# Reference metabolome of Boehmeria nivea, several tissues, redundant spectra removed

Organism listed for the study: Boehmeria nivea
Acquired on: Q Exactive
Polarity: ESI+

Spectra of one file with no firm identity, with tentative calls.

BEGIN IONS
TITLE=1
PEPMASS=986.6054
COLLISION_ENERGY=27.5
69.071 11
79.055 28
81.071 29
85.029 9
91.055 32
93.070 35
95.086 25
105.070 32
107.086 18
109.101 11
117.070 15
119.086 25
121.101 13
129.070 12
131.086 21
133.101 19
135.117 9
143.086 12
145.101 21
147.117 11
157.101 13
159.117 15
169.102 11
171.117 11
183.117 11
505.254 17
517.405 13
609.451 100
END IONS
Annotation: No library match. No confident formula. By mass alone: 171.117 C13H15+, 169.102 C13H13+, 159.117 C12H15+, 147.117 C11H15+, 145.101 C11H13+, 143.086 C11H11+, 135.117 C10H15+, 133.101 C10H13+, 131.086 C10H11+, 129.070 C10H9+, 121.101 C9H13+, 119.086 C9H11+, 117.070 C9H9+, 109.101 C8H13+, 107.086 C8H11+, 105.070 C8H9+, 95.086 C7H11+, 93.070 C7H9+, 91.055 C7H7+, 85.029 C4H5O2+, 81.071 C6H9+, 79.055 C6H7+. Often a marker: 91.055 (benzyl or tropylium); isomers are possible.

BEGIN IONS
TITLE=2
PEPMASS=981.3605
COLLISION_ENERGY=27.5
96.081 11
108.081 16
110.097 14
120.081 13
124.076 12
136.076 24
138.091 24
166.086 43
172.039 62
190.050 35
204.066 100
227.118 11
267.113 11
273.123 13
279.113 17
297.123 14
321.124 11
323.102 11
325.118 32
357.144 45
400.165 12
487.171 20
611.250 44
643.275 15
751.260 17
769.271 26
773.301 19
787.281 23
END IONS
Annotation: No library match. No confident formula. By mass alone: 138.091 C8H12NO+, 136.076 C8H10NO+, 124.076 C7H10NO+, 120.081 C8H10N+, 110.097 C7H12N+, 108.081 C7H10N+, 96.081 C6H10N+. Often a marker: 136.076 (tyrosine immonium); isomers are possible.

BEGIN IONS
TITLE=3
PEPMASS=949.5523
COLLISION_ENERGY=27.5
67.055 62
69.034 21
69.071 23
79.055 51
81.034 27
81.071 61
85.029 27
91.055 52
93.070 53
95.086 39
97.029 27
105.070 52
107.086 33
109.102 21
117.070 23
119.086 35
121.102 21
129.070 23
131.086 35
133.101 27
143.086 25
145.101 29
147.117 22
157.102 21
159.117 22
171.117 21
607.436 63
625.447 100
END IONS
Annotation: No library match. No confident formula. Losses from the precursor: C12H20O10 to 625.447. By mass alone: 171.117 C13H15+, 159.117 C12H15+, 157.102 C12H13+, 147.117 C11H15+, 145.101 C11H13+, 143.086 C11H11+, 133.101 C10H13+, 131.086 C10H11+, 129.070 C10H9+, 121.102 C9H13+, 119.086 C9H11+, 117.070 C9H9+, 109.102 C8H13+, 107.086 C8H11+, 105.070 C8H9+, 97.029 C5H5O2+, 95.086 C7H11+, 93.070 C7H9+, 91.055 C7H7+, 85.029 C4H5O2+, 81.071 C6H9+, 81.034 C5H5O+, 79.055 C6H7+. Often a marker: 91.055 (benzyl or tropylium); isomers are possible.

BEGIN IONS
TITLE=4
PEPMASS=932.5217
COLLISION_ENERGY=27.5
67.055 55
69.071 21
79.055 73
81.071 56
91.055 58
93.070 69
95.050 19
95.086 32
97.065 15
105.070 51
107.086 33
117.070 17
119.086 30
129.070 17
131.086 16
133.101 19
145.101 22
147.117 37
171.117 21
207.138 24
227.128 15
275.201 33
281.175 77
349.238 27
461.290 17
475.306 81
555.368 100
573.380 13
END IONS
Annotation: Likely formula C46H74O18 ([M+NH4]+, ion C46H78NO18+). Estimated probability 0.76.
Peak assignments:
  67.055 = C5H7+
  69.071 = C5H9+
  79.055 = C6H7+
  81.071 = C6H9+
  91.055 = C7H7+
  93.070 = C7H9+
  95.050 = C6H7O+
  95.086 = C7H11+
  97.065 = C6H9O+
  105.070 = C8H9+
  107.086 = C8H11+
  117.070 = C9H9+
  119.086 = C9H11+
  129.070 = C10H9+
  131.086 = C10H11+
  133.101 = C10H13+
  145.101 = C11H13+
  147.117 = C11H15+
  171.117 = C13H15+
  207.138 = C13H19O2+
  227.128 = C12H19O4+
  275.201 = C18H27O2+
  281.175 = C16H25O4+
  349.238 = C21H33O4+
  461.290 = C27H41O6+
  475.306 = C28H43O6+
  555.368 = C34H51O6+
  573.380 = C34H53O7+

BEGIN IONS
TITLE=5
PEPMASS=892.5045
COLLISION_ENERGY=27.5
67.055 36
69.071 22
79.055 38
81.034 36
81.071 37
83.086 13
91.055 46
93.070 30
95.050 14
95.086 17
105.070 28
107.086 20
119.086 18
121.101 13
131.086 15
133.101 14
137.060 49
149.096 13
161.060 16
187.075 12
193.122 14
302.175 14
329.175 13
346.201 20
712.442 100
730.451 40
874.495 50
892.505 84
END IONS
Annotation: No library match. No confident formula. Losses from the precursor: H2O to 874.495, C6H12O6 to 712.442. By mass alone: 149.096 C10H13O+, 133.101 C10H13+, 131.086 C10H11+, 121.101 C9H13+, 119.086 C9H11+, 107.086 C8H11+, 105.070 C8H9+, 95.086 C7H11+, 95.050 C6H7O+, 93.070 C7H9+, 91.055 C7H7+, 83.086 C6H11+, 81.071 C6H9+, 81.034 C5H5O+, 79.055 C6H7+. Often a marker: 91.055 (benzyl or tropylium); isomers are possible.

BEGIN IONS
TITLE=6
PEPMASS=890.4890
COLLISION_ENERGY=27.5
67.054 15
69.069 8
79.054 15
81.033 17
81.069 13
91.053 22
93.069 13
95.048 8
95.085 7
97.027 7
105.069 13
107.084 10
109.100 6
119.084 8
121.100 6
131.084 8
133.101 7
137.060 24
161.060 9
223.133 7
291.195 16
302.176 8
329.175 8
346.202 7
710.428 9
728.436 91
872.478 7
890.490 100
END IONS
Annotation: Ion formula probably C47H72NO15+. Estimated probability 0.59.
Peak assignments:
  67.054 = C5H7+
  69.069 = C5H9+
  79.054 = C6H7+
  81.033 = C5H5O+
  81.069 = C6H9+
  133.101 = C10H13+
  137.060 = C8H9O2+
  161.060 = C10H9O2+
  223.133 = C13H19O3+
  291.195 = C18H27O3+
  302.176 = C18H24NO3+
  329.175 = C20H25O4+
  346.202 = C20H28NO4+
  710.428 = C41H60NO9+
  728.436 = C38H64O13+•
  890.490 = C47H72NO15+ precursor

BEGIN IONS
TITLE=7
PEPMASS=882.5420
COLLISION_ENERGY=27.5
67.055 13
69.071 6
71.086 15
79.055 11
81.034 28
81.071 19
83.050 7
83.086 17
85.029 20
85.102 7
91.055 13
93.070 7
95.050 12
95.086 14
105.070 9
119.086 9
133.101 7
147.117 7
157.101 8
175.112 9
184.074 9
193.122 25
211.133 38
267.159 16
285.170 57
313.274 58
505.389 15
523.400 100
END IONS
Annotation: Likely formula C43H76O17 ([M+NH4]+, ion C43H80NO17+). Estimated probability 0.81.
Peak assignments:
  67.055 = C5H7+
  69.071 = C5H9+
  71.086 = C5H11+
  79.055 = C6H7+
  81.034 = C5H5O+
  81.071 = C6H9+
  83.050 = C5H7O+
  83.086 = C6H11+
  85.029 = C4H5O2+
  85.102 = C6H13+
  91.055 = C7H7+
  93.070 = C7H9+
  95.050 = C6H7O+
  95.086 = C7H11+
  105.070 = C8H9+
  119.086 = C9H11+
  133.101 = C10H13+
  147.117 = C11H15+
  157.101 = C12H13+
  175.112 = C12H15O+
  193.122 = C12H17O2+
  211.133 = C12H19O3+
  267.159 = C15H23O4+
  285.170 = C15H25O5+
  313.274 = C19H37O3+
  505.389 = C31H53O5+
  523.400 = C31H55O6+

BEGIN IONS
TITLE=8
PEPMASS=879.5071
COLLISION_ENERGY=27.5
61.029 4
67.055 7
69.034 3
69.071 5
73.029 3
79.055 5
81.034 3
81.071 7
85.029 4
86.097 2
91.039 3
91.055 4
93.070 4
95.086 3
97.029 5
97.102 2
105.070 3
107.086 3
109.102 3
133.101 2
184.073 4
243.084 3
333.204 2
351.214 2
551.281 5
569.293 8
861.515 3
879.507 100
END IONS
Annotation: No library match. No confident formula. By mass alone: 133.101 C10H13+, 109.102 C8H13+, 107.086 C8H11+, 105.070 C8H9+, 97.102 C7H13+, 97.029 C5H5O2+, 95.086 C7H11+, 93.070 C7H9+, 91.055 C7H7+, 91.039 C3H7O3+, 85.029 C4H5O2+, 81.071 C6H9+, 81.034 C5H5O+, 79.055 C6H7+, 73.029 C3H5O2+, 69.071 C5H9+. Often a marker: 91.055 (benzyl or tropylium); isomers are possible.

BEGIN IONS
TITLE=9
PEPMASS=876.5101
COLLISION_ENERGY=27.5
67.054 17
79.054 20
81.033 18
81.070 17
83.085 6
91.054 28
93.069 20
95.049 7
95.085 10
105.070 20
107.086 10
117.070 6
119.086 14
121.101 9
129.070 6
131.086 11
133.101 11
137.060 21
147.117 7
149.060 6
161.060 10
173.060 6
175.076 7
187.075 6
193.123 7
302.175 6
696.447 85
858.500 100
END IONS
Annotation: Ion formula probably C47H74NO14+. Estimated probability 0.63.
Peak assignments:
  67.054 = C5H7+
  79.054 = C6H7+
  81.033 = C5H5O+
  81.070 = C6H9+
  83.085 = C6H11+
  91.054 = C7H7+
  93.069 = C7H9+
  95.049 = C6H7O+
  95.085 = C7H11+
  105.070 = C8H9+
  107.086 = C8H11+
  117.070 = C9H9+
  119.086 = C9H11+
  121.101 = C9H13+
  129.070 = C10H9+
  131.086 = C10H11+
  133.101 = C10H13+
  137.060 = C8H9O2+
  147.117 = C11H15+
  149.060 = C9H9O2+
  161.060 = C10H9O2+
  173.060 = C11H9O2+
  175.076 = C11H11O2+
  187.075 = C12H11O2+
  193.123 = C12H17O2+
  302.175 = C18H24NO3+
  858.500 = C47H72NO13+ (H2O lost)

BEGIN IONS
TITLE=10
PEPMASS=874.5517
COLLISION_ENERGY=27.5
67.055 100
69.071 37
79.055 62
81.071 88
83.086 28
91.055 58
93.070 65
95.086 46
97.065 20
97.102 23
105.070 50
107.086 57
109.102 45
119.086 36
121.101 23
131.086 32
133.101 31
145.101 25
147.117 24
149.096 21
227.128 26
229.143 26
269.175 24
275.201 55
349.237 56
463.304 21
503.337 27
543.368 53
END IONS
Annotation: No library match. No confident formula. By mass alone: 149.096 C10H13O+, 147.117 C11H15+, 145.101 C11H13+, 133.101 C10H13+, 131.086 C10H11+, 121.101 C9H13+, 119.086 C9H11+, 109.102 C8H13+, 107.086 C8H11+, 105.070 C8H9+, 97.102 C7H13+, 97.065 C6H9O+, 95.086 C7H11+, 93.070 C7H9+, 91.055 C7H7+, 83.086 C6H11+, 81.071 C6H9+, 79.055 C6H7+. Often a marker: 91.055 (benzyl or tropylium); isomers are possible.

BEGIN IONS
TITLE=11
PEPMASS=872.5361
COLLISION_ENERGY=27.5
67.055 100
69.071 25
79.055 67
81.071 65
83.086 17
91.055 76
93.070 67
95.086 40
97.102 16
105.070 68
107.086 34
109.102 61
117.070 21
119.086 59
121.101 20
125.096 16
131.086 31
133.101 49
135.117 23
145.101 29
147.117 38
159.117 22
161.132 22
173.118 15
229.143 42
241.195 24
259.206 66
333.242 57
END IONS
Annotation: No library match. No confident formula. By mass alone: 173.118 C9H17O3+, 161.132 C12H17+, 147.117 C11H15+, 145.101 C11H13+, 135.117 C10H15+, 133.101 C10H13+, 131.086 C10H11+, 125.096 C8H13O+, 121.101 C9H13+, 119.086 C9H11+, 117.070 C9H9+, 109.102 C8H13+, 107.086 C8H11+, 105.070 C8H9+, 97.102 C7H13+, 95.086 C7H11+, 93.070 C7H9+, 91.055 C7H7+, 83.086 C6H11+, 81.071 C6H9+, 79.055 C6H7+. Often a marker: 91.055 (benzyl or tropylium); isomers are possible.

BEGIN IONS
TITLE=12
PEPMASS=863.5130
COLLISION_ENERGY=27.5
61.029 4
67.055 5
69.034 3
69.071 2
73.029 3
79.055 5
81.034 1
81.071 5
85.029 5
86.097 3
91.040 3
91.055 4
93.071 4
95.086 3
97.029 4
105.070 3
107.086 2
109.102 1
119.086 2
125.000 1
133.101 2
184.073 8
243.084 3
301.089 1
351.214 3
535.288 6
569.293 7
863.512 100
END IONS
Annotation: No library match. No confident formula. By mass alone: 133.101 C10H13+, 119.086 C9H11+, 109.102 C8H13+, 107.086 C8H11+, 105.070 C8H9+, 97.029 C5H5O2+, 95.086 C7H11+, 93.071 C7H9+, 91.055 C7H7+, 91.040 C3H7O3+, 86.097 C5H12N+, 85.029 C4H5O2+, 81.071 C6H9+, 81.034 C5H5O+, 79.055 C6H7+. Often a marker: 91.055 (benzyl or tropylium); isomers are possible.

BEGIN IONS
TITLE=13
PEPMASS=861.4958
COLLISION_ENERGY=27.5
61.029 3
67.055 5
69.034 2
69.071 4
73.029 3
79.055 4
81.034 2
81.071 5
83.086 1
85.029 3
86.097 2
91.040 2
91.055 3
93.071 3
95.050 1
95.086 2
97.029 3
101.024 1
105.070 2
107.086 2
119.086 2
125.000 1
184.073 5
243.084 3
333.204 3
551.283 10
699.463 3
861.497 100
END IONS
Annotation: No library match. No confident formula. By mass alone: 119.086 C9H11+, 107.086 C8H11+, 105.070 C8H9+, 101.024 C4H5O3+, 97.029 C5H5O2+, 95.086 C7H11+, 95.050 C6H7O+, 93.071 C7H9+, 91.055 C7H7+, 91.040 C3H7O3+, 86.097 C5H12N+, 85.029 C4H5O2+, 83.086 C6H11+, 81.071 C6H9+, 81.034 C5H5O+. Often a marker: 91.055 (benzyl or tropylium); isomers are possible.

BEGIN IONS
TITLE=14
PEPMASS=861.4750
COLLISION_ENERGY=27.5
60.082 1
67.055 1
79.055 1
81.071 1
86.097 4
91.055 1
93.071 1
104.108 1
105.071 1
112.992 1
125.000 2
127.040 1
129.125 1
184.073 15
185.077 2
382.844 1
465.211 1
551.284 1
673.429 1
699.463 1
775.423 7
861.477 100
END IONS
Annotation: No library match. No confident formula. By mass alone: 93.071 C7H9+, 91.055 C7H7+, 86.097 C5H12N+, 81.071 C6H9+.

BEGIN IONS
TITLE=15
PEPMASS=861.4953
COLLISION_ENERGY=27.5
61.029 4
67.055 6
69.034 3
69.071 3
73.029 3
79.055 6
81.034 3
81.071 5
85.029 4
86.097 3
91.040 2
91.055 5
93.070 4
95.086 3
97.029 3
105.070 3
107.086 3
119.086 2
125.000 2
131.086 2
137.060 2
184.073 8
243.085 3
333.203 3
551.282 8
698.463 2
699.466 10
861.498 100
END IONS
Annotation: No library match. No confident formula. By mass alone: 131.086 C10H11+, 119.086 C9H11+, 107.086 C8H11+, 105.070 C8H9+, 97.029 C5H5O2+, 95.086 C7H11+, 93.070 C7H9+, 91.055 C7H7+, 91.040 C3H7O3+, 86.097 C5H12N+, 85.029 C4H5O2+, 81.071 C6H9+, 81.034 C5H5O+, 79.055 C6H7+, 73.029 C3H5O2+. Often a marker: 91.055 (benzyl or tropylium); isomers are possible.

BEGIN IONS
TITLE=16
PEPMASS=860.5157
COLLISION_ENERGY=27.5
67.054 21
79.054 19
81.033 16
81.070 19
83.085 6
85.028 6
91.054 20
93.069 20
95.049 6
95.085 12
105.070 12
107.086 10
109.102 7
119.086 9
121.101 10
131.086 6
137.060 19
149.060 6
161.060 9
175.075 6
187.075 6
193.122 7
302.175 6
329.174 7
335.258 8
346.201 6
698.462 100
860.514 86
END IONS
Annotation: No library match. No confident formula. By mass alone: 131.086 C10H11+, 121.101 C9H13+, 119.086 C9H11+, 109.102 C8H13+, 107.086 C8H11+, 105.070 C8H9+, 67.054 C5H7+.

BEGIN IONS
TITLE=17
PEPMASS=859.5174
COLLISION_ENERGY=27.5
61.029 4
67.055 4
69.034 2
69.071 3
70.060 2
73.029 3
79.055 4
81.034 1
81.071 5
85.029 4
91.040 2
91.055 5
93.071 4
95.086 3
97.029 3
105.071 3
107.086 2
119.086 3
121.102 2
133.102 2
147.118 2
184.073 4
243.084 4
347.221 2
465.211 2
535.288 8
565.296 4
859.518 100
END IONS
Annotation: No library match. No confident formula. By mass alone: 147.118 C11H15+, 133.102 C10H13+, 121.102 C9H13+, 119.086 C9H11+, 107.086 C8H11+, 105.071 C8H9+, 97.029 C5H5O2+, 95.086 C7H11+, 93.071 C7H9+, 91.055 C7H7+, 91.040 C3H7O3+, 85.029 C4H5O2+, 81.071 C6H9+, 79.055 C6H7+, 69.034 C4H5O+. Often a marker: 91.055 (benzyl or tropylium); isomers are possible.

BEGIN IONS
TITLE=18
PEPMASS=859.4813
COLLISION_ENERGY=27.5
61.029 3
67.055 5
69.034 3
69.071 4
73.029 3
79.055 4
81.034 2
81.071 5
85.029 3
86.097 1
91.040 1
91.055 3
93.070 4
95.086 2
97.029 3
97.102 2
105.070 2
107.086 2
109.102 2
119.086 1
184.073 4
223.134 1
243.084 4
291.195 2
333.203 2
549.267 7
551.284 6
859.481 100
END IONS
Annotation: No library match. No confident formula. By mass alone: 119.086 C9H11+, 109.102 C8H13+, 107.086 C8H11+, 105.070 C8H9+, 97.102 C7H13+, 97.029 C5H5O2+, 95.086 C7H11+, 93.070 C7H9+, 91.055 C7H7+, 91.040 C3H7O3+, 86.097 C5H12N+, 85.029 C4H5O2+, 81.071 C6H9+, 79.055 C6H7+. Often a marker: 91.055 (benzyl or tropylium); isomers are possible.

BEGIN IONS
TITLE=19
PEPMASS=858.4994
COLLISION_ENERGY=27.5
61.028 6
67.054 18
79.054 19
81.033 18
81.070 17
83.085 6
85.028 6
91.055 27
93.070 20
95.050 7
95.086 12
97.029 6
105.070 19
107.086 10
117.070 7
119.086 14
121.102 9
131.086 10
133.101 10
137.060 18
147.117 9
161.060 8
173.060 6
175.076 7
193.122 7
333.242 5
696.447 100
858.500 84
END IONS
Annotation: Ion formula probably C47H72NO13+. Estimated probability 0.59.
Peak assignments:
  61.028 = C2H5O2+
  67.054 = C5H7+
  79.054 = C6H7+
  81.033 = C5H5O+
  81.070 = C6H9+
  83.085 = C6H11+
  85.028 = C4H5O2+
  91.055 = C7H7+
  93.070 = C7H9+
  95.050 = C6H7O+
  95.086 = C7H11+
  97.029 = C5H5O2+
  105.070 = C8H9+
  107.086 = C8H11+
  117.070 = C9H9+
  119.086 = C9H11+
  121.102 = C9H13+
  131.086 = C10H11+
  133.101 = C10H13+
  137.060 = C8H9O2+
  147.117 = C11H15+
  161.060 = C10H9O2+
  173.060 = C11H9O2+
  175.076 = C11H11O2+
  193.122 = C12H17O2+
  858.500 = C47H72NO13+ precursor
